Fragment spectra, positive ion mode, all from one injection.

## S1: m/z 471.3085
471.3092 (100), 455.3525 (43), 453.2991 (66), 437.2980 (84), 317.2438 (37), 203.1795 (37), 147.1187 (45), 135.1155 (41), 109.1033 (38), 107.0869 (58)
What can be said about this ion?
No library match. Formula: undetermined. Precursor loses H2O to 453.2991. Eluted at 10.0 min.

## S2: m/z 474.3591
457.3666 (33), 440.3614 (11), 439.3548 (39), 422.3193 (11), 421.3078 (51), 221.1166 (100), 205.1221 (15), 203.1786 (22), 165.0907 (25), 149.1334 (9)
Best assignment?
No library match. Formula: undetermined. Eluted at 10.0 min.

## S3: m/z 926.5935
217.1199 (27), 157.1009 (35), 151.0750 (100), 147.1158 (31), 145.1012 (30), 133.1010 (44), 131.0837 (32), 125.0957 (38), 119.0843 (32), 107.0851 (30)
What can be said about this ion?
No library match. Formula: undetermined. Small ions: 157.1009 C12H13+, 145.1012 C11H13+, 107.0851 C8H11+. Eluted at 10.0 min.

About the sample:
Source given for the study: eudicotyledons
MS platform: Maxis II q-TOF
Preparation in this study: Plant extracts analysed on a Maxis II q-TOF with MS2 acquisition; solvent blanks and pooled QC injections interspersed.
Data set: Various plant parts
